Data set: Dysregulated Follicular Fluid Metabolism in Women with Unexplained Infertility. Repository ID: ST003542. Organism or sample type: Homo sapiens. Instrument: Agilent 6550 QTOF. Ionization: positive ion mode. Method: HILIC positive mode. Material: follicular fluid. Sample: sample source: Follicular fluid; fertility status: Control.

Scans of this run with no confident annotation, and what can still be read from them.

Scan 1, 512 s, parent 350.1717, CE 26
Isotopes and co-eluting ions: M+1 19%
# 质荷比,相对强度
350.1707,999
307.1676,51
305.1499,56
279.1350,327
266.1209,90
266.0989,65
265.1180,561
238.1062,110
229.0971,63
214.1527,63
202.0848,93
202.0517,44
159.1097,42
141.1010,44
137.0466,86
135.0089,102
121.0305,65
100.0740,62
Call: Probably not a sample metabolite as such: iron adduct ion, FeC15H34O5+. Estimated probability 0.57.

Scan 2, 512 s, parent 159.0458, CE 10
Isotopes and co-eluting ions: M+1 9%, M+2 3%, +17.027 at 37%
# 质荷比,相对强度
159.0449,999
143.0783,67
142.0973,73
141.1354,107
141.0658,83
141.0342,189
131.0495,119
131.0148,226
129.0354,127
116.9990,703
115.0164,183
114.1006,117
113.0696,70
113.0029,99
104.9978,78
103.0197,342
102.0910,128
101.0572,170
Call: Mass differences fit H2O to 141.0342, C2H4 to 131.0148, CH2O to 129.0354, C3H6 to 116.9990. Fragments with one fitting formula: 113.0696 C5H9N2O+.

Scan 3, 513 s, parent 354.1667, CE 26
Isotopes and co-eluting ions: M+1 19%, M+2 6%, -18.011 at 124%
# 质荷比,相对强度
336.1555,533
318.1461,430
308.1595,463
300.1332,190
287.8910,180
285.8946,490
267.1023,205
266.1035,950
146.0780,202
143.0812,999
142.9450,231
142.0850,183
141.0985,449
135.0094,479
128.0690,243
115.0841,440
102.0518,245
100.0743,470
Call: Mass differences fit H2O to 336.1555, 2 H2O to 318.1461. Fragments with one fitting formula: 142.0850 C7H12NO2+.

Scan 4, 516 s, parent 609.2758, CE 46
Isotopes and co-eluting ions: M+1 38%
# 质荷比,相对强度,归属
397.2075,182,C23H29N2O4+
365.1814,77,C22H25N2O3+
238.1042,107,
236.1254,68,C13H18NO3+
212.1354,77,
204.0973,62,
196.0653,90,
195.0638,950,C10H11O4+
192.0989,149,
188.1040,96,
182.9184,63,
174.0894,999,C11H12NO+
169.0926,68,
160.0733,64,C10H10NO+
143.0811,69,C6H11N2O2+
123.0807,63,
111.0898,98,C6H11N2+
100.0719,62,
Call: [M+H]+ of C33H40N2O9; best candidate, uncertain: Reserpine, COC(=O)C1C2CC3c4[nH]c5cc(OC)ccc5c4CCN3CC2CC(OC(=O)c2cc(OC)c(OC)c(OC)c2)C1OC. A better scan would help confirm this. Estimated probability 0.67.
Chance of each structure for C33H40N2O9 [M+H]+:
- Reserpine, COC(=O)C1C2CC3c4[nH]c5cc(OC)ccc5c4CCN3CC2CC(OC(=O)c2cc(OC)c(OC)c(OC)c2)C1OC, p=0.67
- Methoserpidine, COC(=O)C1C2CC3c4[nH]c5ccc(OC)cc5c4CCN3CC2CC(OC(=O)c2cc(OC)c(OC)c(OC)c2)C1OC, p=0.19
- not listed, p=0.14

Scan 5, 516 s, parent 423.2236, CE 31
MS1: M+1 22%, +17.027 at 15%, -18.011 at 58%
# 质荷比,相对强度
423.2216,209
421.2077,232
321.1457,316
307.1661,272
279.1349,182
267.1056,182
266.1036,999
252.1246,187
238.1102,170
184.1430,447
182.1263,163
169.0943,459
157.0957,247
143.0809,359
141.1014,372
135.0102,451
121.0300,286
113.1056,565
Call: Fragments with one fitting formula: 157.0957 C7H13N2O2+, 141.1014 C7H13N2O+.

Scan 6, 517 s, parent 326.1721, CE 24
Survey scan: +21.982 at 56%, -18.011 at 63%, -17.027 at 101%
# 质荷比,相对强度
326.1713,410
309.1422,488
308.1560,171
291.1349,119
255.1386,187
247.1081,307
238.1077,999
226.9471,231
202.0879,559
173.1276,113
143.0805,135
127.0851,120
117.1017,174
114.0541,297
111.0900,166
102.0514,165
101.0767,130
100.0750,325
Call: Mass differences fit H2O + NH3 to 291.1349. Fragments with one fitting formula: 127.0851 C6H11N2O+, 117.1017 C5H13N2O+, 114.0541 C5H8NO2+, 100.0750 C5H10NO+.

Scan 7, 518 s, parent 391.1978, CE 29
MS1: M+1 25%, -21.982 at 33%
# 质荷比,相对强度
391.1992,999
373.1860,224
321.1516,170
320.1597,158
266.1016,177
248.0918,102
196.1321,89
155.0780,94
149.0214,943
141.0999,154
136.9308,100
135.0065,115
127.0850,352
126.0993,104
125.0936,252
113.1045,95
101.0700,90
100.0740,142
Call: Mass differences fit H2O to 373.1860. Fragments with one fitting formula: 101.0700 C4H9N2O+.

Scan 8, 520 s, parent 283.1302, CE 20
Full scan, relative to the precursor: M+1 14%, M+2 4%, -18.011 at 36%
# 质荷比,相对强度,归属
283.1292,344,C10H23N2O5S+ (precursor)
266.1023,353,C10H20NO5S+ loss of NH3
265.1182,433,
247.1087,999,C10H19N2O3S+ loss of 2 H2O
238.1087,277,C9H20NO4S+ loss of CH3NO
229.0987,438,C10H17N2O2S+ loss of 3 H2O
202.0858,218,
176.0711,443,
146.0782,242,
145.0946,400,
135.0086,357,
128.0680,207,
127.0849,193,C6H11N2O+ loss of C4H12O4S
121.0298,389,C4H9O2S+ loss of C6H14N2O3
117.1000,220,
102.0534,360,C4H8NO2+ loss of C6H15NO3S
101.0695,313,C4H9N2O+ loss of C6H14O4S
100.0752,513,C5H10NO+ loss of C5H13NO4S
Call: C10H23N2O5S+; most likely C10H22N2O5S as [M+H]+. No structure assigned. Estimated probability 0.76.

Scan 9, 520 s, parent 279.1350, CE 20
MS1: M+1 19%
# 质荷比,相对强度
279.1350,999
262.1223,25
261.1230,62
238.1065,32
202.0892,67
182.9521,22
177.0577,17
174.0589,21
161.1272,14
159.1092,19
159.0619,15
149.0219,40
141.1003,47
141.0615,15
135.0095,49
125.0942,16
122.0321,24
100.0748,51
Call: Fragments with one fitting formula: 161.1272 C7H17N2O2+, 100.0748 C5H10NO+.

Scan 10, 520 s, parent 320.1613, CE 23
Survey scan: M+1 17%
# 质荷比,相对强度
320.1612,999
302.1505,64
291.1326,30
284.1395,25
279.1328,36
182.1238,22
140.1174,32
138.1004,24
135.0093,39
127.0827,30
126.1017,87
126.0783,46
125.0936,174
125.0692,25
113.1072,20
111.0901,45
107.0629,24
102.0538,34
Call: Mass differences fit H2O to 302.1505, 2 H2O to 284.1395. Tentative formulas, best first: C13H26N3O4S+ (61% of fragment height). The first would be C13H25N3O4S as [M+H]+. Assuming C13H26N3O4S+: main product ions: 302.1505 C13H24N3O3S+, 284.1395 C13H22N3O2S+, 140.1174 C7H14N3+, 138.1004 C7H12N3+, 135.0093 C4H7O3S+, 126.1017 C6H12N3+, 125.0692 C6H9N2O+, 113.1072 C6H13N2+, 111.0901 C6H11N2+, 107.0629 C3H11N2S+, 102.0538 C4H8NO2+.

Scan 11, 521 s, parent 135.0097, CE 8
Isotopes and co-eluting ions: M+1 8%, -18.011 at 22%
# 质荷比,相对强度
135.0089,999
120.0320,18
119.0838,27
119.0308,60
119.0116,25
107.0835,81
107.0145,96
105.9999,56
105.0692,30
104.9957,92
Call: Mass differences fit CO to 107.0145.

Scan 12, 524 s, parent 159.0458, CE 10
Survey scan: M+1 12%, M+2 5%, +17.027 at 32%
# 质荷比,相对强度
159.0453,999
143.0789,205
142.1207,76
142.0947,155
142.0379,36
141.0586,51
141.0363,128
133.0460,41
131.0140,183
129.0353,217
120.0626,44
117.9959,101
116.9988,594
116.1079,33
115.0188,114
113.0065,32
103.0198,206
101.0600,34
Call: Mass differences fit H2O to 141.0363, C2H4 to 131.0140, CH2O to 129.0353, C3H6 to 116.9988.

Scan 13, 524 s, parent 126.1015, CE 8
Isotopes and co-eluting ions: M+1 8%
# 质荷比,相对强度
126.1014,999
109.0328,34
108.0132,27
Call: Ion formula C6H12N3+; adduct and structure open. A better scan would help confirm this.

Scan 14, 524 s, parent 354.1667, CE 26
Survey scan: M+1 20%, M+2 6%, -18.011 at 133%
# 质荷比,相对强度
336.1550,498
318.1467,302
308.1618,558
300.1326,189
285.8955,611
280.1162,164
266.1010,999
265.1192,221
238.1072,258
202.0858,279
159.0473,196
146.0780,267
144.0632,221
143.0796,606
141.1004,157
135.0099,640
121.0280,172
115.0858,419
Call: Mass differences fit H2O to 336.1550, CH2O2 to 308.1618. Fragments with one fitting formula: 115.0858 C5H11N2O+.

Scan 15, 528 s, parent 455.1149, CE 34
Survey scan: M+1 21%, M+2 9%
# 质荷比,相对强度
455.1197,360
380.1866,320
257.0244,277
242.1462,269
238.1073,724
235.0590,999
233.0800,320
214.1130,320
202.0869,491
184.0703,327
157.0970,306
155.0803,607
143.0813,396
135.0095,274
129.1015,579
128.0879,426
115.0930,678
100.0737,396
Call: Fragments with one fitting formula: 155.0803 C7H11N2O2+, 129.1015 C6H13N2O+.

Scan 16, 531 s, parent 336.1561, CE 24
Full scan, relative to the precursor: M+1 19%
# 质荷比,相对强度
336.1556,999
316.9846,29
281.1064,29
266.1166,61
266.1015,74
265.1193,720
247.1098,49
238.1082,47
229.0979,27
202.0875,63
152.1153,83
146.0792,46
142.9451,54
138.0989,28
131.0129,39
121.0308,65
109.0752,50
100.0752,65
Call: Fragments with one fitting formula: 109.0752 C6H9N2+, 100.0752 C5H10NO+. Tentative formulas, best first: C13H26N3O5S+ (62% of fragment height).

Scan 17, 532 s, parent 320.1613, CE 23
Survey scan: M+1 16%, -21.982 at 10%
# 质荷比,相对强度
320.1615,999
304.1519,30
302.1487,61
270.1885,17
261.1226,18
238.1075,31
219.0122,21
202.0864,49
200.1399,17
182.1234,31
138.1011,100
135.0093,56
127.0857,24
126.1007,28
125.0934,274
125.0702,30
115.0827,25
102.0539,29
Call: Fragments with one fitting formula: 138.1011 C7H12N3+, 127.0857 C6H11N2O+, 125.0702 C6H9N2O+, 102.0539 C4H8NO2+. Tentative formulas, best first: C13H26N3O4S+ (41% of fragment height).

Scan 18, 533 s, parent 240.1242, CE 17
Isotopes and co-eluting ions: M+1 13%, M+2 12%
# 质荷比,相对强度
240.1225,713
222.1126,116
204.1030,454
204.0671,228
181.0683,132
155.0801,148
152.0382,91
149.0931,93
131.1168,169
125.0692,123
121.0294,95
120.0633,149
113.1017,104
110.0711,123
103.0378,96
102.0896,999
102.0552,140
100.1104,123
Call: Mass differences fit H2O to 222.1126, 2 H2O to 204.1030.

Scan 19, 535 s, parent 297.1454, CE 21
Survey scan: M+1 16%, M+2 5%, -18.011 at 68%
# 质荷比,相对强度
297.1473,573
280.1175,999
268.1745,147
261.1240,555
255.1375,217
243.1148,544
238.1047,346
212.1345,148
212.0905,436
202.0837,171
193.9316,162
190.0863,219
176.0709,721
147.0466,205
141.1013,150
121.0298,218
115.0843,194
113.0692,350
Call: Mass differences fit NH3 to 280.1175, 2 H2O to 261.1240, 3 H2O to 243.1148. Fragments with one fitting formula: 141.1013 C7H13N2O+.

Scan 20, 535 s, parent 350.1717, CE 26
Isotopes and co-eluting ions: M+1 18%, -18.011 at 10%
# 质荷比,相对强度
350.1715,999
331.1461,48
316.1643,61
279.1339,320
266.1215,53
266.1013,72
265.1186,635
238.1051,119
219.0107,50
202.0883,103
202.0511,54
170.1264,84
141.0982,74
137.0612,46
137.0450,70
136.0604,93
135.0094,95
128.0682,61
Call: Fragments with one fitting formula: 136.0604 C5H6N5+.

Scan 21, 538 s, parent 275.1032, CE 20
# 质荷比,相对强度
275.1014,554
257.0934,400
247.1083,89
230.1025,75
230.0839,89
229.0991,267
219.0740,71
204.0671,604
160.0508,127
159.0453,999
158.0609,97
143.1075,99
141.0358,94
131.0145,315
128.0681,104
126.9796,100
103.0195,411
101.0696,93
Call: Mass differences fit H2O to 257.0934. Fragments with one fitting formula: 101.0696 C4H9N2O+.

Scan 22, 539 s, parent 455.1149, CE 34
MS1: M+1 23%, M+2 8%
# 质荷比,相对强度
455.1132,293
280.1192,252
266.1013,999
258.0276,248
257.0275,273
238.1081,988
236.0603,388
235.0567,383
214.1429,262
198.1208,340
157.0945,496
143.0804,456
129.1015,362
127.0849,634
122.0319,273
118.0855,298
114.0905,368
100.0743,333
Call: Fragments with one fitting formula: 143.0804 C6H11N2O2+, 129.1015 C6H13N2O+, 118.0855 C5H12NO2+, 114.0905 C6H12NO+. Tentative formulas, best first: C13H23N6O10S+ (92% of fragment height).

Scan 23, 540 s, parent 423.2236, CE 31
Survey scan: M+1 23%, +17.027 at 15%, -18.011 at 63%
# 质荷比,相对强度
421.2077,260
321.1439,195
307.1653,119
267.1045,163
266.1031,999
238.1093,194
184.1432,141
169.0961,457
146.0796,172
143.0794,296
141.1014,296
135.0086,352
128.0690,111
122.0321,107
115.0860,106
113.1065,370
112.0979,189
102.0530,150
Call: Fragments with one fitting formula: 169.0961 C8H13N2O2+, 146.0796 C6H12NO3+, 141.1014 C7H13N2O+, 115.0860 C5H11N2O+, 113.1065 C6H13N2+.

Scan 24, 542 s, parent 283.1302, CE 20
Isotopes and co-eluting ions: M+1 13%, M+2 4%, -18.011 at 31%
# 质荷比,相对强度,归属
283.1282,393,C10H23N2O5S+ (precursor)
266.1038,526,C10H20NO5S+ loss of NH3
265.1178,557,
255.1331,260,
247.1086,999,C10H19N2O3S+ loss of 2 H2O
238.1081,272,C9H20NO4S+ loss of CH3NO
229.0965,274,
212.0945,347,
202.0878,351,C9H16NO2S+ loss of CH7NO3
176.0708,829,
145.0962,462,C6H13N2O2+ loss of C4H10O3S
135.0090,674,C4H7O3S+ loss of C6H16N2O2
128.0678,201,
127.0849,274,C6H11N2O+ loss of C4H12O4S
121.0312,393,C4H9O2S+ loss of C6H14N2O3
117.1016,412,C5H13N2O+ loss of C5H10O4S
101.0697,417,C4H9N2O+ loss of C6H14O4S
100.0747,396,C5H10NO+ loss of C5H13NO4S
Call: C10H23N2O5S+; most likely C10H22N2O5S as [M+H]+. No structure assigned. Estimated probability 0.76.

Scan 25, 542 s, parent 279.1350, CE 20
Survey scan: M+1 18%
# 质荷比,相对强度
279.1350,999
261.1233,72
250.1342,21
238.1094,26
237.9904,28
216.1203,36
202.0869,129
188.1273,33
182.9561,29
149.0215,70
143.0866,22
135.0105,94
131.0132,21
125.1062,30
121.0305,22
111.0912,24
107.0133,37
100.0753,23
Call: Mass differences fit H2O to 261.1233. Fragments with one fitting formula: 125.1062 C7H13N2+, 111.0912 C6H11N2+, 100.0753 C5H10NO+.
